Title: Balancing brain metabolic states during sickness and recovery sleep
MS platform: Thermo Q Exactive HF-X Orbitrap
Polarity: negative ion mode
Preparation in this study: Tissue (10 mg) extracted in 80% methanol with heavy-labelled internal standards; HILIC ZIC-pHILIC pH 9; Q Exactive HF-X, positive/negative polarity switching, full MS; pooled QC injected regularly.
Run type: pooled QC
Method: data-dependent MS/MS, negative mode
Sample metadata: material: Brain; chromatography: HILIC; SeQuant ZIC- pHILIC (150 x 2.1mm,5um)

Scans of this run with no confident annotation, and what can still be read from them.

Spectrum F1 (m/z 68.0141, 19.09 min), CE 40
50.003;55 C3N-
65.999;3
68.014;100 C3H2NO- (precursor)
Result: Likely formula C3H3NO ([M-H]-, ion C3H2NO-). This scan alone may not settle the call.

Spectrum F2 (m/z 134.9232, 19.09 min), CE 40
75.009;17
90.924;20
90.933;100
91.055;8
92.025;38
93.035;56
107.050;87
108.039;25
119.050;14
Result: Neutral losses: CO2 to 90.933. The spectrum may be mixed.

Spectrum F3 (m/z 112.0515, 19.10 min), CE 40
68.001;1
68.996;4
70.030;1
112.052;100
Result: Ion formula C4H6N3O-; adduct and structure open.

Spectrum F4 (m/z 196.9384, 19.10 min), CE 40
78.959;100 O3P- metaphosphate
196.939;22 CH4NaO6P2- (precursor)
Result: [M+Na-2H]- of CH6O6P2, probably Medronic acid, O=P(O)(O)CP(=O)(O)O. This ion alone may not settle the call.

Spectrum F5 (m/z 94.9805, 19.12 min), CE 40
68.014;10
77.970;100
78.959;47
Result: Reads as inorganic or metal-containing ion. This scan alone may not settle the call.

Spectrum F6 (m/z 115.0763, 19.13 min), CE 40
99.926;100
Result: Best ion formula, uncertain: C6H11O2-. Much of the strong signal is not assigned to this ion.

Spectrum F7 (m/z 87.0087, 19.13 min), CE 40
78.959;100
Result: Best ion formula, uncertain: C3H3O3-. Much of the strong signal is not assigned to this ion. The spectrum may be mixed.

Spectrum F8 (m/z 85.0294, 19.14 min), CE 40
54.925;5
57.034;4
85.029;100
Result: Ion formula C4H5O2-; adduct and structure open. This ion alone may not settle the call.

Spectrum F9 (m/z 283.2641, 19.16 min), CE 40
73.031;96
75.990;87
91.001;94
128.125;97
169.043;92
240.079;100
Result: Best ion formula, uncertain: C18H35O2-. Much of the strong signal is not assigned to this ion.

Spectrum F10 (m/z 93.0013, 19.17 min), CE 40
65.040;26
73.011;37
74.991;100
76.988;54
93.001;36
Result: Best ion formula, uncertain: C2H5O2S-. This ion alone may not settle the call. The spectrum may be mixed.

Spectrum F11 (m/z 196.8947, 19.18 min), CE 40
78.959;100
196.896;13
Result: Reads as inorganic or metal-containing ion. The spectrum may be mixed.

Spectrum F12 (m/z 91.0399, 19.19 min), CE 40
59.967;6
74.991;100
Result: Ion formula C3H7O3-; adduct and structure open. This ion alone may not settle the call. Much of the strong signal is not assigned to this ion. The spectrum may be mixed.

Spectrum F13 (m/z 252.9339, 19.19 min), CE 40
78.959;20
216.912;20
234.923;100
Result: Reads as inorganic or metal-containing ion.

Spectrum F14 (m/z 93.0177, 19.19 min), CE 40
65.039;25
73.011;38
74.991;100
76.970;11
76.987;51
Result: Neutral losses: HF to 73.011. The spectrum may be mixed.

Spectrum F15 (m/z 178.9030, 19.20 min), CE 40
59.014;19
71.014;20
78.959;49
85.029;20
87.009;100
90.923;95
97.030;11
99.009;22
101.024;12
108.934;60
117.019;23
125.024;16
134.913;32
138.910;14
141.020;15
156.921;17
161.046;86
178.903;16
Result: Neutral losses: CO2 to 134.913. The spectrum may be mixed.

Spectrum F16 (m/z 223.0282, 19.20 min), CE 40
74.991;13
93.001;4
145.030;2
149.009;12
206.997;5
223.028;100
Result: Candidate ion formulas, none certain: C7H11O6S- (88% of fragment height). Top candidate: [M-H]- of C7H12O6S. If C7H11O6S-: assigned ions: 206.997 C6H7O6S-, 149.009 C4H5O6-, 93.001 C2H5O2S-, 74.991 C2H3OS-.

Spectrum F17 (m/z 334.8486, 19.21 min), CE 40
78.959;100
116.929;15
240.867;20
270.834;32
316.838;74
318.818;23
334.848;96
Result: Reads as inorganic or metal-containing ion.

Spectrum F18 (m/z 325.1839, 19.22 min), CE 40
167.958;3
183.012;46 C8H7O3S-
184.020;7 C8H8O3S-•
197.028;9 C9H9O3S-
232.845;4
304.268;4
325.185;100 C18H29O3S- (precursor)
Result: Tentatively 4-dodecan-6-ylbenzenesulfonic acid, CCCCCCC(CCCCC)c1ccc(S(=O)(=O)O)cc1 or a related isomer (C18H30O3S, [M-H]-).
Candidates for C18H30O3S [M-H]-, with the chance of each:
0.30 4-dodecan-3-ylbenzenesulfonic acid, CCCCCCCCCC(CC)c1ccc(S(=O)(=O)O)cc1
0.09 4-dodecan-2-ylbenzenesulfonic acid, CCCCCCCCCCC(C)c1ccc(S(=O)(=O)O)cc1
0.03 4-dodecan-6-ylbenzenesulfonic acid, CCCCCCC(CCCCC)c1ccc(S(=O)(=O)O)cc1
0.03 4-(4,6,8-trimethylnonan-3-yl)benzenesulfonic acid, CCC(c1ccc(S(=O)(=O)O)cc1)C(C)CC(C)CC(C)C
0.55 something else

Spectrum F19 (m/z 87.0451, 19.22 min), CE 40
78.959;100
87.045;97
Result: Best ion formula, uncertain: C4H7O2-. This scan alone may not settle the call. Much of the strong signal is not assigned to this ion.

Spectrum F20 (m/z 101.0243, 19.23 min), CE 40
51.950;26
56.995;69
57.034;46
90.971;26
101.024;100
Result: Ion formula C4H5O3-; adduct and structure open. The spectrum may be mixed.

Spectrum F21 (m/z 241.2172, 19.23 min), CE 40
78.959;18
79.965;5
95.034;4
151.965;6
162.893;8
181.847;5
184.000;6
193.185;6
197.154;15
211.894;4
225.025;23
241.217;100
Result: Likely formula C15H30O2 ([M-H]-, ion C15H29O2-).

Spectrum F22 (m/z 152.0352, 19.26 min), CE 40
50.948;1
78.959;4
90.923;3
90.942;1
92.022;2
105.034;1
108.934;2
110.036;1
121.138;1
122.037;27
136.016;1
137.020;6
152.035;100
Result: Ion formula C7H6NO3-; adduct and structure open. This scan alone may not settle the call.

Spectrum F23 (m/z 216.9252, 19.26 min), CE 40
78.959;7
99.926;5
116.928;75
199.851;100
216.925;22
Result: Reads as inorganic or metal-containing ion. The spectrum may be mixed.

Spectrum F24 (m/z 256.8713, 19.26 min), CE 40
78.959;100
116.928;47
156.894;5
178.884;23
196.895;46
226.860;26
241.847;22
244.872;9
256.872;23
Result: Reads as inorganic or metal-containing ion.

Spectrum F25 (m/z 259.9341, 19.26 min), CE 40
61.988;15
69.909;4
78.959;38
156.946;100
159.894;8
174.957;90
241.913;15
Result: Reads as inorganic or metal-containing ion.
